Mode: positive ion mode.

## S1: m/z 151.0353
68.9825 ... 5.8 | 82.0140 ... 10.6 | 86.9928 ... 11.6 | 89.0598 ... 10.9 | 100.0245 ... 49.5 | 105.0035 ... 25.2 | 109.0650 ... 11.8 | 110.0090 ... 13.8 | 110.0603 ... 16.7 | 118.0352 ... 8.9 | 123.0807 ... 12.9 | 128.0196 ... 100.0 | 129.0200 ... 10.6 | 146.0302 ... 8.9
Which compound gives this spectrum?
Reads as magnesium adduct ion (MgC5H7N2O2+). Estimated probability 0.79. RT = 1.3 min

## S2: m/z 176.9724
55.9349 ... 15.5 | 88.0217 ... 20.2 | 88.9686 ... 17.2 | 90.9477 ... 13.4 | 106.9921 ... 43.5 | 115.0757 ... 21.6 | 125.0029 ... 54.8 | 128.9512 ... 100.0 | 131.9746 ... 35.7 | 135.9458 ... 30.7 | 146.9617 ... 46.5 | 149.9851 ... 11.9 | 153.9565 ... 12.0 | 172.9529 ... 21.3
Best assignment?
Reads as inorganic or metal-containing ion. Estimated probability 0.80. RT = 1.3 min

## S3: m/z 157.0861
55.9349 ... 12.8 | 69.0703 ... 30.8 C5H9+ (C3H4O3 lost) | 78.9973 ... 7.9 | 93.0700 ... 9.4 C7H9+ (CH2O2 + H2O lost) | 95.0856 ... 7.1 C7H11+ (CH2O3 lost) | 97.0077 ... 23.7 | 97.0649 ... 100.0 C6H9O+ (C2H4O2 lost) | 98.0683 ... 6.8 | 106.9921 ... 42.3 | 111.0806 ... 28.9 C7H11O+ (CH2O2 lost) | 125.0028 ... 52.3 | 128.9511 ... 18.8 | 135.9458 ... 9.7 | 146.9617 ... 7.3
Best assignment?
Ion C8H13O3+, likely [M+H]+ of C8H12O3; structure open. Estimated probability 0.75. RT = 1.3 min

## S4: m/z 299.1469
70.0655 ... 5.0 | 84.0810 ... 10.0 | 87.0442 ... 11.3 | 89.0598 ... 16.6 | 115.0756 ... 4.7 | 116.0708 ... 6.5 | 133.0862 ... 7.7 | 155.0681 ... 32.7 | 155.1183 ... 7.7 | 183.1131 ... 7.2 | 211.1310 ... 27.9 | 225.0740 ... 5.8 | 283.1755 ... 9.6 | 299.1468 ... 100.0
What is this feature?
By mass alone: 155.1183 C8H15N2O+, 133.0862 C6H13O3+, 116.0708 C5H10NO2+, 115.0756 C6H11O2+, 89.0598 C4H9O2+, 87.0442 C4H7O2+, 84.0810 C5H10N+, 70.0655 C4H8N+. Often a marker: 133.0862 (polyethylene glycol unit), 89.0598 (polyethylene glycol unit), 84.0810 (lysine or pipecolate immonium); isomers are possible. Tentative formulas, best first: C11H19N6O4+ 0.18. RT = 1.3 min

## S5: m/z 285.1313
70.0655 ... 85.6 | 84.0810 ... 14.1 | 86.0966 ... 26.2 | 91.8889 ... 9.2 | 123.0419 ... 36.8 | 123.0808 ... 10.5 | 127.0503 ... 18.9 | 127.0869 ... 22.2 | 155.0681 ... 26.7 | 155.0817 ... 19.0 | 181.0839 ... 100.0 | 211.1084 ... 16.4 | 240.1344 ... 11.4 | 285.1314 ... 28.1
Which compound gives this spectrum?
By mass alone: 155.0817 C7H11N2O2+, 127.0869 C6H11N2O+, 127.0503 C5H7N2O2+, 86.0966 C5H12N+, 84.0810 C5H10N+, 70.0655 C4H8N+. Often a marker: 86.0966 (leucine or isoleucine immonium), 70.0655 (proline immonium); isomers are possible. RT = 1.3 min

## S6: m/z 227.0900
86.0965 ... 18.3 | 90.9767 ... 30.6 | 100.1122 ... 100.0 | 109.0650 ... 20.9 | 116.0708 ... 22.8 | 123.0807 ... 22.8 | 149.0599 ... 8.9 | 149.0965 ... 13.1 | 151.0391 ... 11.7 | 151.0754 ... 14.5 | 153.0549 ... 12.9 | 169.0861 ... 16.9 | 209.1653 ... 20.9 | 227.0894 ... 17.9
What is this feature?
By mass alone: 153.0549 C8H9O3+, 149.0965 C10H13O+, 116.0708 C5H10NO2+, 109.0650 C7H9O+. RT = 1.3 min

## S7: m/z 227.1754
86.0965 ... 14.7 C5H12N+ | 90.9767 ... 31.2 | 100.1122 ... 100.0 C6H14N+ | 107.0856 ... 14.4 C8H11+ | 109.0651 ... 17.8 C7H9O+ | 111.0442 ... 11.9 C6H7O2+ | 116.0708 ... 14.5 C5H10NO2+ | 121.1014 ... 19.3 | 123.0807 ... 26.8 | 151.0755 ... 15.5 | 163.9406 ... 11.6 | 169.0863 ... 19.5 | 209.1648 ... 25.0 C12H21N2O+ (H2O lost) | 227.1756 ... 53.5 precursor
What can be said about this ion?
Best ion formula, uncertain: C12H23N2O2+. Estimated probability 0.76. RT = 1.4 min

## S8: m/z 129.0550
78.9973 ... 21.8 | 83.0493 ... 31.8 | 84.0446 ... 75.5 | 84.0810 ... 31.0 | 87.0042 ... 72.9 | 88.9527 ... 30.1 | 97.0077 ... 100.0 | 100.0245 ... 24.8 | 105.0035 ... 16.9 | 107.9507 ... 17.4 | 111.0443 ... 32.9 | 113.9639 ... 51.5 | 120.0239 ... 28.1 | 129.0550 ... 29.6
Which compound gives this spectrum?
Mass differences fit H2O to 111.0443, CH2O2 to 83.0493. By mass alone: 111.0443 C6H7O2+, 84.0446 C4H6NO+, 83.0493 C5H7O+. Often a marker: 84.0446 (glutamate or glutamine fragment); isomers are possible. RT = 1.4 min

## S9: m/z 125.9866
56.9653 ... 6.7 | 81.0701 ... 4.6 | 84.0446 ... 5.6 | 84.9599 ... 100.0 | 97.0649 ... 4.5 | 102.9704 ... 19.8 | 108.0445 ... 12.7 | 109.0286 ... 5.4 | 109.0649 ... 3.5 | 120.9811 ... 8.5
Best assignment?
Reads as calcium adduct ion (CaC3H4NO2+). Estimated probability 0.65. RT = 1.4 min

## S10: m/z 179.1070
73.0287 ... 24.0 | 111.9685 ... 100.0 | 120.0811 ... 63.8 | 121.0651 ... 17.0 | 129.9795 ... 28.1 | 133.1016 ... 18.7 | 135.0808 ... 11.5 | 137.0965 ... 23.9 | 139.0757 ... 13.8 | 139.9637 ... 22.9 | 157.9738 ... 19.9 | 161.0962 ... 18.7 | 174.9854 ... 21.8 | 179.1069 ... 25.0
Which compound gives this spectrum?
Mass differences fit H2O to 161.0962, C2H2O to 137.0965, CH2O2 to 133.1016. By mass alone: 137.0965 C9H13O+, 135.0808 C9H11O+, 133.1016 C10H13+, 121.0651 C8H9O+, 120.0811 C8H10N+, 73.0287 C3H5O2+. Often a marker: 120.0811 (phenylalanine immonium); isomers are possible. RT = 1.4 min

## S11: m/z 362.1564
70.0292 ... 18.8 C3H4NO+ | 86.0965 ... 100.0 C5H12N+ | 88.0396 ... 28.9 C3H6NO2+ | 130.0506 ... 21.0 C5H8NO3+ | 132.1026 ... 27.7 C6H14NO2+ | 157.0611 ... 14.1 C6H9N2O3+ | 158.0447 ... 16.2 C6H8NO4+ | 185.0560 ... 52.0 C7H9N2O4+ | 201.1246 ... 31.4 C9H17N2O3+ | 203.0673 ... 25.0 C7H11N2O5+ | 215.1396 ... 29.2 C10H19N2O3+ | 231.0614 ... 52.0 C8H11N2O6+ | 247.1290 ... 11.9 C10H19N2O5+ | 298.1405 ... 12.0 C13H20N3O5+ (CH2O2 + H2O lost)
Annotation?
Ion C14H24N3O8+, likely [M+H]+ of C14H23N3O8; structure open. Likely class: Polypeptides. Estimated probability 0.97. RT = 1.5 min.
Candidates for C14H23N3O8 [M+H]+, with the chance of each: Asp-Asp-Ile, CCC(C)C(NC(=O)C(CC(=O)O)NC(=O)C(N)CC(=O)O)C(=O)O: 0.15 | Asp-Asp-Leu, CC(C)CC(NC(=O)C(CC(=O)O)NC(=O)C(N)CC(=O)O)C(=O)O: 0.14 | not listed: 0.71

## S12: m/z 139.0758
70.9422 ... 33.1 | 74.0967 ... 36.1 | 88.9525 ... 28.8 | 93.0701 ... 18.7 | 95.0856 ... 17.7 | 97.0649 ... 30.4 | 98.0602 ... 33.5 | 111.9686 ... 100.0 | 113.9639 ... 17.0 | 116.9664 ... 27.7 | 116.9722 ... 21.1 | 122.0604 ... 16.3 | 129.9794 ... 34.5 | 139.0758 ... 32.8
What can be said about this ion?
The ion is C8H11O2+. This scan alone may not settle the call. Some main peaks are unassigned, so the spectrum may be mixed. RT = 1.5 min

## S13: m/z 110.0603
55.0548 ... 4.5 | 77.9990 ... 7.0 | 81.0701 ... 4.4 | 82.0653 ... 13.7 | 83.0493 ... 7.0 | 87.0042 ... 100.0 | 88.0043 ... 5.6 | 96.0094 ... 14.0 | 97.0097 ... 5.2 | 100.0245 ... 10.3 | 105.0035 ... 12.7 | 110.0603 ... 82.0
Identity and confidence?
Best ion formula, uncertain: C6H8NO+. This scan alone may not settle the call. Some main peaks are unassigned, so the spectrum may be mixed. RT = 1.5 min

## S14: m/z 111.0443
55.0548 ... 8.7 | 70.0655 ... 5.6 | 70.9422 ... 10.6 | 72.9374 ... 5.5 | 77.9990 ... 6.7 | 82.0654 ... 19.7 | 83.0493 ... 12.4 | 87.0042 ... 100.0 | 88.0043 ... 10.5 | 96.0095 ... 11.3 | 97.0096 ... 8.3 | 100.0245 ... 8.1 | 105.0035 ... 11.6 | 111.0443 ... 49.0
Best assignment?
Ion C6H7O2+, likely [M+H]+ of C6H6O2; structure open. RT = 1.5 min

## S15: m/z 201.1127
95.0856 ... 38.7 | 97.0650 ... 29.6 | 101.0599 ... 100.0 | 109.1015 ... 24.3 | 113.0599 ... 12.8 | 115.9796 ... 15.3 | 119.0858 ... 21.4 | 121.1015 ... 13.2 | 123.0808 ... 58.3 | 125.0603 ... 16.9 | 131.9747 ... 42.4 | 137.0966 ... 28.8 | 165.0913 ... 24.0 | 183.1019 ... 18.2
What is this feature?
The ion at 101.0599 would be the monomer if this is a proton-bound dimer. Mass differences fit H2O to 183.1019, 2 H2O to 165.0913, CH2O2 + H2O to 137.0966. By mass alone: 137.0966 C9H13O+, 125.0603 C7H9O2+, 113.0599 C6H9O2+, 109.1015 C8H13+, 101.0599 C5H9O2+, 97.0650 C6H9O+, 95.0856 C7H11+. RT = 1.5 min

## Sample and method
Organism or sample type: Mus musculus
Mass spectrometer: Q Exactive
Preparation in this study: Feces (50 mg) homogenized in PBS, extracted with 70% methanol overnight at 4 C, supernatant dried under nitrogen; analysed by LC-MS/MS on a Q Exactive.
Material: feces
Treatment: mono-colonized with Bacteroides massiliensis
Dataset: Mono-Colonized GF Reporter Mice
Accession: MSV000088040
